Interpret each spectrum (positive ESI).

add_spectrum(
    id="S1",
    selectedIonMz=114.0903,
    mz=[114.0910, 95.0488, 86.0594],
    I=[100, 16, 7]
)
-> Precursor loses C2H4 to 86.0594. Tentative composition C6H12NO+. A better scan would help confirm this. Eluted at 2.1 min.

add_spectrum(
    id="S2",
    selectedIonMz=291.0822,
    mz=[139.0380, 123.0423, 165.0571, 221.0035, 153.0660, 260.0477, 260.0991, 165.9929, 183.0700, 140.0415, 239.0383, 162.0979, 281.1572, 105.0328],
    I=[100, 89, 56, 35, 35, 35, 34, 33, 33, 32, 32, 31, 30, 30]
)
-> Tentative composition C15H15O6+. A better scan would help confirm this. Some main peaks are unassigned, so the spectrum may be mixed. Eluted at 2.2 min.

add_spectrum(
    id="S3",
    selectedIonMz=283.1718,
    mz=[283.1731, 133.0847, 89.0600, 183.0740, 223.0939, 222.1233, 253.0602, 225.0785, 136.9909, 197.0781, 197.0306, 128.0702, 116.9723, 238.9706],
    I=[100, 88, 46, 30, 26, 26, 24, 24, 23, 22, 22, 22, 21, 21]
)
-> Tentative composition C12H27O7+. A better scan would help confirm this. Some main peaks are unassigned, so the spectrum may be mixed. Eluted at 2.1 min.

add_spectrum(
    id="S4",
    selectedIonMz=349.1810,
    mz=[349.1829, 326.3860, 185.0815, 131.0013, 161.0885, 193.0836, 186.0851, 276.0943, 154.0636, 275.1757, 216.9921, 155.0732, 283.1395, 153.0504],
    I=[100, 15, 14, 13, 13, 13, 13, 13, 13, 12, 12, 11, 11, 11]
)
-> Tentative composition C14H30NaO8+. Another ion of the same compound would help confirm this. Eluted at 1.8 min.

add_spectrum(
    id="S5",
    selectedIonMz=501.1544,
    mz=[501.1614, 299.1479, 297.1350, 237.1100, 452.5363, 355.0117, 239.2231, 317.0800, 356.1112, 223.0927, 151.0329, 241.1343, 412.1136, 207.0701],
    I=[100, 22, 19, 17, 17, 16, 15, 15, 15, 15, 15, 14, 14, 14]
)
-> Tentative composition C20H30NaO13+. The call may need more than this one scan. Eluted at 2.2 min.

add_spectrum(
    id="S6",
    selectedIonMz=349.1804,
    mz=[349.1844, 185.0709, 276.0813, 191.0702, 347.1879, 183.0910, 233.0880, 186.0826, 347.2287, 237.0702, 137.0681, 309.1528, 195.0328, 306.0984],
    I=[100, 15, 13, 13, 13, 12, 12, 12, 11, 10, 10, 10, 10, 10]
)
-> Tentative composition C14H30NaO8+. Another ion of the same compound would help confirm this. Eluted at 1.8 min.

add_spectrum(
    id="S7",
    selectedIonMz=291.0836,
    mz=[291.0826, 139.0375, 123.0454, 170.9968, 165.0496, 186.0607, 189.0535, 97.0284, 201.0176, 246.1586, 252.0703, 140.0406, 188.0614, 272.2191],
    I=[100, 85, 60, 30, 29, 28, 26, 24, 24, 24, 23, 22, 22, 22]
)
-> Tentative composition C15H15O6+. A better scan would help confirm this. Some main peaks are unassigned, so the spectrum may be mixed. Eluted at 2.2 min.

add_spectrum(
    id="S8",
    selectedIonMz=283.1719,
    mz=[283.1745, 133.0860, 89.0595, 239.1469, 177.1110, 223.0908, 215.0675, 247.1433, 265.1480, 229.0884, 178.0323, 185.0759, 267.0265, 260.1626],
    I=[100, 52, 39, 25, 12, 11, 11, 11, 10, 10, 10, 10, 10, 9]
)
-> Composition C12H27O7+; not identified further. A better scan would help confirm this. Eluted at 2.1 min.

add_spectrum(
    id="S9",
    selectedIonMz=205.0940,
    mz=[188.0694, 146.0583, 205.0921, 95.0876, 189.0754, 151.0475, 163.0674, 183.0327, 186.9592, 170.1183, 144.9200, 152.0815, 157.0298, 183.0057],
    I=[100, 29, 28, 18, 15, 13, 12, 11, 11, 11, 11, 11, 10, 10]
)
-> Precursor loses NH3 to 188.0694. Likely Tryptophan, NC(Cc1c[nH]c2ccccc12)C(=O)O (C11H12N2O2, [M+H]+). Class: Indoles and derivatives. A better scan would help confirm this. Eluted at 1.8 min.
Chance of each structure for C11H12N2O2 [M+H]+: Tryptophan, NC(Cc1c[nH]c2ccccc12)C(=O)O, p=0.87; something else, p=0.13

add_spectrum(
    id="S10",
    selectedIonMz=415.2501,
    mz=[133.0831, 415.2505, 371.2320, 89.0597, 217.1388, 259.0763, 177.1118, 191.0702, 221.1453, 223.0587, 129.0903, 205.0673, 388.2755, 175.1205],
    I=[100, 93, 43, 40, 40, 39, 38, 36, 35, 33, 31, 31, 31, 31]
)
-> Tentative composition C18H39O10+. A better scan would help confirm this. Some main peaks are unassigned, so the spectrum may be mixed. Eluted at 2.3 min.

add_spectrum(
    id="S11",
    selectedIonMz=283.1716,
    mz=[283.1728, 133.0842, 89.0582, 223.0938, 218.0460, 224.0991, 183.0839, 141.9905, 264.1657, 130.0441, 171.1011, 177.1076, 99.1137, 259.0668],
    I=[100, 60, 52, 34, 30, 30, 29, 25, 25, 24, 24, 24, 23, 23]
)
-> Tentative composition C12H27O7+. A better scan would help confirm this. Some main peaks are unassigned, so the spectrum may be mixed. Eluted at 2.1 min.

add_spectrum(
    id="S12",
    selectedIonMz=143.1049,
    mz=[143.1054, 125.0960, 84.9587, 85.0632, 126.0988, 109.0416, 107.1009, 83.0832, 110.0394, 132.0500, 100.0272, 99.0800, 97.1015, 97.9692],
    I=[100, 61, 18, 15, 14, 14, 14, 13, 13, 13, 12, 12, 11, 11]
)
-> Precursor loses H2O to 125.0960. Composition C8H15O2+; not identified further. A better scan would help confirm this. Eluted at 1.5 min.

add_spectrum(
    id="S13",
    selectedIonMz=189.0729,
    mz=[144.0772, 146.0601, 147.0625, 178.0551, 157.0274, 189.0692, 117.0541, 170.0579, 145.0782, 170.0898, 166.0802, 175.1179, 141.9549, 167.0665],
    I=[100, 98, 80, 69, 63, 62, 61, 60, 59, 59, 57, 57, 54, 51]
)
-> Precursor loses C2H2O to 147.0625. Tentative composition C11H10NO2+. The selected precursor is its M+1 isotope peak. Eluted at 1.6 min.

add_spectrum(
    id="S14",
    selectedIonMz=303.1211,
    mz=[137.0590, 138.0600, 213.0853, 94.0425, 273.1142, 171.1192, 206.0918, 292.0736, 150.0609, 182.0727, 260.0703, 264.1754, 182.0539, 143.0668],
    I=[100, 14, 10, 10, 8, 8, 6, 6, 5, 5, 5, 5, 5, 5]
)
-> Tentative composition C17H19O5+. A better scan would help confirm this. Eluted at 2.3 min.

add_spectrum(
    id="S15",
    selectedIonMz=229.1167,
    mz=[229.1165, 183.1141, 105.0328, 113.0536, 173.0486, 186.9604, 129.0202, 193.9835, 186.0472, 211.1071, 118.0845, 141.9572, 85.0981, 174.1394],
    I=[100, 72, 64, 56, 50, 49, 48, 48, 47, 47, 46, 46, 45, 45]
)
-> Precursor loses H2O to 211.1071, CH2O2 to 183.1141. Tentative composition C10H17N2O4+. The call may need more than this one scan. Some main peaks are unassigned, so the spectrum may be mixed. Eluted at 1.5 min.

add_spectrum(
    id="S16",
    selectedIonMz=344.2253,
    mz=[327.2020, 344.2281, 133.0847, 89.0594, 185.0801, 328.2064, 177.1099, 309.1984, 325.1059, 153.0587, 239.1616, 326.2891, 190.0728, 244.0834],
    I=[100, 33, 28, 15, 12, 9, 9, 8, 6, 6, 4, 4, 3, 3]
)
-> Precursor loses NH3 to 327.2020. Main product ions: 327.2020 C14H31O8+, 133.0847 C6H13O3+. Likely heptaethylene glycol, OCCOCCOCCOCCOCCOCCOCCO (C14H30O8, [M+NH4]+). Eluted at 2.4 min.
Chance of each structure for C14H30O8 [M+NH4]+: heptaethylene glycol, OCCOCCOCCOCCOCCOCCOCCO, p=0.87; something else, p=0.13

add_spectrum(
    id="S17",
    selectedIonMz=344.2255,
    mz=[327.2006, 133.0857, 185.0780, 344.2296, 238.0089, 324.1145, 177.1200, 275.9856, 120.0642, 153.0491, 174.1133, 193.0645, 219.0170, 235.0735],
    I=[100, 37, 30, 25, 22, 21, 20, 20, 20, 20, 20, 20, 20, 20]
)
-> Precursor loses NH3 to 327.2006. Tentative composition C14H34NO8+. A better scan would help confirm this. Some main peaks are unassigned, so the spectrum may be mixed. Eluted at 2.2 min.

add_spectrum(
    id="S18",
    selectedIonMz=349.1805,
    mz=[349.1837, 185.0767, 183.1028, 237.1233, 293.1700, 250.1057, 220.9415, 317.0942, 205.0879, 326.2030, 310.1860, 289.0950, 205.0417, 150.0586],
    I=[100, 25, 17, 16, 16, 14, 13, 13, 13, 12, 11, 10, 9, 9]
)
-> Tentative composition C14H30NaO8+. Another ion of the same compound would help confirm this. Eluted at 1.7 min.

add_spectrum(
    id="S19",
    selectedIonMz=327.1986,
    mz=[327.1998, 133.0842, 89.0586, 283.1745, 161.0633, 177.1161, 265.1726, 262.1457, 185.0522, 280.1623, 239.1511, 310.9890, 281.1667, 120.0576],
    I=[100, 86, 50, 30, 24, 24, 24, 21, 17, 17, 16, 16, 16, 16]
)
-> Assigned ions: 283.1745 C12H27O7+, 133.0842 C6H13O3+, 89.0586 C4H9O2+. Tentatively heptaethylene glycol, OCCOCCOCCOCCOCCOCCOCCO (C14H30O8, [M+H]+). Eluted at 2.2 min.

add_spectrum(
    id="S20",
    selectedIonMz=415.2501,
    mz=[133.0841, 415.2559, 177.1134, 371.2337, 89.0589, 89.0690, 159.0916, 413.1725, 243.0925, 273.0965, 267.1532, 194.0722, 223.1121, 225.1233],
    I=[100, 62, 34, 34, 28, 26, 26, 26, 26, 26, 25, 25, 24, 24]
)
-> Tentative composition C18H39O10+. A better scan would help confirm this. Some main peaks are unassigned, so the spectrum may be mixed. Eluted at 2.2 min.

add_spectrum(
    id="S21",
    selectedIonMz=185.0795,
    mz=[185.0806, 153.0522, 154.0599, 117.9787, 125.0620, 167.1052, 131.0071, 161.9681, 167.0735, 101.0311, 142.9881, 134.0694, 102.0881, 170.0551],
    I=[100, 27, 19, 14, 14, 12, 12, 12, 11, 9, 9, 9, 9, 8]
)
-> Composition C9H13O4+; not identified further. A better scan would help confirm this. Some main peaks are unassigned, so the spectrum may be mixed. Eluted at 2.3 min.

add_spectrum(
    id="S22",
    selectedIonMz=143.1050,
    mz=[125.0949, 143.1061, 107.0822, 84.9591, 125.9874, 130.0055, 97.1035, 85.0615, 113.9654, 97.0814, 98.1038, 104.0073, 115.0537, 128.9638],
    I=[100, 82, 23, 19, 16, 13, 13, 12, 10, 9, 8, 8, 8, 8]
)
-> Precursor loses H2O to 125.0949. Tentative composition C8H15O2+. A better scan would help confirm this. Eluted at 1.6 min.
Chance of each structure for C8H14O2 [M+H]+: CCCC1CCCC(=O)O1, p=0.21; 6,7-dimethyloxepan-2-one, CC1CCCC(=O)OC1C, p=0.07; gamma-Octanolactone, CCCCC1CCC(=O)O1, p=0.06; something else, p=0.66

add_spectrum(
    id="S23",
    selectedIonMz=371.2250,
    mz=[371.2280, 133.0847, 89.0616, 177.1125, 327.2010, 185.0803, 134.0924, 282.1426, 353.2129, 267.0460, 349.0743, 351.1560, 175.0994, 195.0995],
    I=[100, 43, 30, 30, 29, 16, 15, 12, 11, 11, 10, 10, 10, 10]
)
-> Tentative composition C16H35O9+. A better scan would help confirm this. Eluted at 2.3 min.

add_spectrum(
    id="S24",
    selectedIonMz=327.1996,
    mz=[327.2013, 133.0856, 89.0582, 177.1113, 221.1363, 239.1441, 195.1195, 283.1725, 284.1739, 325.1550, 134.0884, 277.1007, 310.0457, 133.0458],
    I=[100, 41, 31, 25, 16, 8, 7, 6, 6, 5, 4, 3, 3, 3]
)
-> Main product ions: 283.1725 C12H27O7+, 221.1363 C10H21O5+, 177.1113 C8H17O4+, 133.0856 C6H13O3+, 89.0582 C4H9O2+. Likely heptaethylene glycol, OCCOCCOCCOCCOCCOCCOCCO (C14H30O8, [M+H]+). Class: Organooxygen compounds. Eluted at 2.3 min.
Chance of each structure for C14H30O8 [M+H]+: heptaethylene glycol, OCCOCCOCCOCCOCCOCCOCCO, p=0.89; something else, p=0.11

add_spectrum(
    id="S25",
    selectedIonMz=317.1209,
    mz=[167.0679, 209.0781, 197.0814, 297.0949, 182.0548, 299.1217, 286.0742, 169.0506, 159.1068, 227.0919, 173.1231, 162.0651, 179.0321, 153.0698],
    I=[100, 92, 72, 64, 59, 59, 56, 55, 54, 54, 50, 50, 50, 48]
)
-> Tentative composition C14H21O8+. Possibly formed in the source. Some main peaks are unassigned, so the spectrum may be mixed. Eluted at 2.3 min.

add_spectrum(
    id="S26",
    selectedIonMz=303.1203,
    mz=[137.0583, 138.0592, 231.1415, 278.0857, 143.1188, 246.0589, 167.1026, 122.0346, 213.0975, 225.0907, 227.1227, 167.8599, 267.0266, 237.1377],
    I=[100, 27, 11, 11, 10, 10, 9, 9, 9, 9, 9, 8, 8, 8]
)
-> Tentative composition C17H19O5+. A better scan would help confirm this. Eluted at 2.3 min.

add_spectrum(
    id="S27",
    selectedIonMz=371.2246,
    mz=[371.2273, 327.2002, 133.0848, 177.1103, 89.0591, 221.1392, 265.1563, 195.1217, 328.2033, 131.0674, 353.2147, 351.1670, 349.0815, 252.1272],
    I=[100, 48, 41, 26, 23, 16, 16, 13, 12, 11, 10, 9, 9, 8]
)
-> Precursor loses H2O to 353.2147. Tentative composition C16H35O9+. A better scan would help confirm this. Eluted at 2.4 min.

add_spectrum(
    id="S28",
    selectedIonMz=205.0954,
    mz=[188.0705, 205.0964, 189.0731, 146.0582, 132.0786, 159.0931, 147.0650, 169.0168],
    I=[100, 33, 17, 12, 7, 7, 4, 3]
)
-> Precursor loses NH3 to 188.0705. Main product ions: 188.0705 C11H10NO2+, 146.0582 C9H8NO+. Likely formula C11H12N2O2 ([M+H]+, ion C11H13N2O2+). Eluted at 1.3 min.
Chance of each structure for C11H12N2O2 [M+H]+: 2-(1H-indol-3-ylmethylamino)acetic acid, O=C(O)CNCc1c[nH]c2ccccc12, p=0.13; Tryptophan, NC(Cc1c[nH]c2ccccc12)C(=O)O, p=0.05; something else, p=0.82

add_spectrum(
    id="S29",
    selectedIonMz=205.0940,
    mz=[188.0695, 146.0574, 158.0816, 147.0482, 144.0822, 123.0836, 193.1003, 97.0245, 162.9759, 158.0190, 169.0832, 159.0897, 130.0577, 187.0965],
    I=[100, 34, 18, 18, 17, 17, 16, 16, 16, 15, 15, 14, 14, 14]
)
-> Precursor loses NH3 to 188.0695, CH2O2 to 159.0897. Composition C11H13N2O2+; not identified further. A better scan would help confirm this. Some main peaks are unassigned, so the spectrum may be mixed. Eluted at 1.9 min.

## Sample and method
Source: Homo sapiens
Acquired on: maXis
Method: maXis Impact, ESI positive
Time: 4 months after first collection (Time2)
Extract: ethanol-water (1:1)
Material: hand skin swab
Title: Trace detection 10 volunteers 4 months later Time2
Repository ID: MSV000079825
